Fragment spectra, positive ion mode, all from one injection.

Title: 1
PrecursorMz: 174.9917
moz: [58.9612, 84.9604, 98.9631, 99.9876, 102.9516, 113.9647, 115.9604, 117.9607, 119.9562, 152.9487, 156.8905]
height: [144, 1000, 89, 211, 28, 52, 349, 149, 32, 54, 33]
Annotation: Reads as inorganic or metal-containing ion.

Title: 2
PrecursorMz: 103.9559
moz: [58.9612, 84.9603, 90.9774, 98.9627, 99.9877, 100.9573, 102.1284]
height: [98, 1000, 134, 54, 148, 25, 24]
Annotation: Reads as inorganic or metal-containing ion.

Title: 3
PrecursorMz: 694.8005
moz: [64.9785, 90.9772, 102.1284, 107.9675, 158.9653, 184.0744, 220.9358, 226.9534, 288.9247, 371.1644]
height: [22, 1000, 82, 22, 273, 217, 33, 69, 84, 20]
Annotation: Reads as inorganic or metal-containing ion.

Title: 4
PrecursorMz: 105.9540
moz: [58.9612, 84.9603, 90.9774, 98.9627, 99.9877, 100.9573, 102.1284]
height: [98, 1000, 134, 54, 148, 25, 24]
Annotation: Reads as inorganic or metal-containing ion.

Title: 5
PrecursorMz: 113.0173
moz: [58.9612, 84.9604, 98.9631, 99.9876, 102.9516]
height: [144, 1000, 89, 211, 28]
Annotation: Reads as inorganic or metal-containing ion.

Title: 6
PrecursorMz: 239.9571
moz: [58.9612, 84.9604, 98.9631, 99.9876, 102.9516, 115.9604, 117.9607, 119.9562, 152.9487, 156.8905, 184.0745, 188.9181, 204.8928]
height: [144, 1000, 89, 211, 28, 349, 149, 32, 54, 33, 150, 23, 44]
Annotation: Reads as inorganic or metal-containing ion.

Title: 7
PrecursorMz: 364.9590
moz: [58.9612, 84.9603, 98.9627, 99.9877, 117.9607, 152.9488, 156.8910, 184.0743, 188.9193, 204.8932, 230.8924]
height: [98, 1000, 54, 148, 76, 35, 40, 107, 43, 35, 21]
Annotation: Reads as inorganic or metal-containing ion.

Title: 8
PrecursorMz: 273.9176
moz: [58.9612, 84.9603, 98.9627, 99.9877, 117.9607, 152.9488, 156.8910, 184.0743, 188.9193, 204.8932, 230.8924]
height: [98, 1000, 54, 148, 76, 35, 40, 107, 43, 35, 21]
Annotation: Reads as inorganic or metal-containing ion.

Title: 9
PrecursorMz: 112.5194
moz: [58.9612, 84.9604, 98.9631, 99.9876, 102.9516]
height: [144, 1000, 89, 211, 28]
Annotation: Reads as inorganic or metal-containing ion.

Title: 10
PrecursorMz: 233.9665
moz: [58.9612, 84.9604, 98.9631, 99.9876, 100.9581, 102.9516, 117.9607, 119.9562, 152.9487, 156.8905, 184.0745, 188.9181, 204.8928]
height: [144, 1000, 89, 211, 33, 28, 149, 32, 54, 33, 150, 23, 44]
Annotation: Reads as inorganic or metal-containing ion.

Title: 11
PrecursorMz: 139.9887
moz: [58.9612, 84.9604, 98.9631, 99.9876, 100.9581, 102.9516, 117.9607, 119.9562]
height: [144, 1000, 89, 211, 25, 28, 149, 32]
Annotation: Reads as inorganic or metal-containing ion.

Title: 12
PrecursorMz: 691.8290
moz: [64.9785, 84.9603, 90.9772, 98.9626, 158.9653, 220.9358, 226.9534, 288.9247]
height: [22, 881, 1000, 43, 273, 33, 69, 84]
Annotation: Reads as inorganic or metal-containing ion.

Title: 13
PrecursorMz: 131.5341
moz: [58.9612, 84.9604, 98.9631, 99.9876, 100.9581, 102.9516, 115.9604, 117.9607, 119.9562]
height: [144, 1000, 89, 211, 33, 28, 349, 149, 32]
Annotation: Reads as inorganic or metal-containing ion.

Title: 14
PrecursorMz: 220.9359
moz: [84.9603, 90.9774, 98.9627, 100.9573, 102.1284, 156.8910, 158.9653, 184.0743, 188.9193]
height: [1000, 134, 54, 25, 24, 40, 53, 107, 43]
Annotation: Reads as inorganic or metal-containing ion.

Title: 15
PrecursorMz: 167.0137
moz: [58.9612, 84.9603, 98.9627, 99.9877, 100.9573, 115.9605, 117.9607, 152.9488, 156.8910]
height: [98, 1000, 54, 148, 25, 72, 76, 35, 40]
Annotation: Reads as inorganic or metal-containing ion.

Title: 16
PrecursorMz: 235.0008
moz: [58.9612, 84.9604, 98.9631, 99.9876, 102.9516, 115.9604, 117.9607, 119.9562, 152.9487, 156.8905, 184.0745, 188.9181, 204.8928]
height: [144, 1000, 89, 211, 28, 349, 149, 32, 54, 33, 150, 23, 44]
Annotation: Reads as inorganic or metal-containing ion.

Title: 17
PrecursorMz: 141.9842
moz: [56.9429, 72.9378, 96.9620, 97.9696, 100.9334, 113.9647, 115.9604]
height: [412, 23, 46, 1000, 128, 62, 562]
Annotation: Reads as inorganic or metal-containing ion.

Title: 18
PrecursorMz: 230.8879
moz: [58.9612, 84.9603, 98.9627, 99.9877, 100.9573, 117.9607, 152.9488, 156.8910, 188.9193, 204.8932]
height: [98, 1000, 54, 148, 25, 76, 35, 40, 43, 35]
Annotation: Reads as inorganic or metal-containing ion.

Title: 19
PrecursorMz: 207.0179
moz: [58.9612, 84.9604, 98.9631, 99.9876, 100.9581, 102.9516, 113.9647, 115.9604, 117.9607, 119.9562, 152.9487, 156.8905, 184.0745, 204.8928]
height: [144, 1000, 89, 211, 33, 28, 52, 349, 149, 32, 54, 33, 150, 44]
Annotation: Reads as inorganic or metal-containing ion.

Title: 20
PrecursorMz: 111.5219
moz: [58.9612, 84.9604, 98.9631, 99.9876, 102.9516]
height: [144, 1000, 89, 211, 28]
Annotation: Reads as inorganic or metal-containing ion.

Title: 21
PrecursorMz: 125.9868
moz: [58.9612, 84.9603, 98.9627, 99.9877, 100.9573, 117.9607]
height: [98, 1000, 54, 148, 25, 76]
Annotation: Reads as inorganic or metal-containing ion.

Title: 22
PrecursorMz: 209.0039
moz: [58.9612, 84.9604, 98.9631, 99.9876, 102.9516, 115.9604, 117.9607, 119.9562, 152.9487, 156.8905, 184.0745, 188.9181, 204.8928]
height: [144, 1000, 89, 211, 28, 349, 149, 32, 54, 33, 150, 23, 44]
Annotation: Reads as inorganic or metal-containing ion.

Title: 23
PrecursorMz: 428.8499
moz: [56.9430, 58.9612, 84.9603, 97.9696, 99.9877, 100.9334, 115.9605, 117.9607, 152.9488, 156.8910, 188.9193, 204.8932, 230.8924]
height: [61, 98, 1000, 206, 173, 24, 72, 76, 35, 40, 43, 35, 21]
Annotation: Reads as inorganic or metal-containing ion.

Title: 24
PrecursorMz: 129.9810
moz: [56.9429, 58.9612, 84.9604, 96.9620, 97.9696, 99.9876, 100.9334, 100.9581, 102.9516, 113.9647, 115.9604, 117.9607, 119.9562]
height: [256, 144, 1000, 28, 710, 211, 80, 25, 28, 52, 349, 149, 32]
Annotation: Reads as inorganic or metal-containing ion.

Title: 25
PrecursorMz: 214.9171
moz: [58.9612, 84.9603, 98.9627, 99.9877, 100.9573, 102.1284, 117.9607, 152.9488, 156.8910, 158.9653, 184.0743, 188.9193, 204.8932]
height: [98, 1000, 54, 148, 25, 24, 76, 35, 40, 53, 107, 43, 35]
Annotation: Reads as inorganic or metal-containing ion.
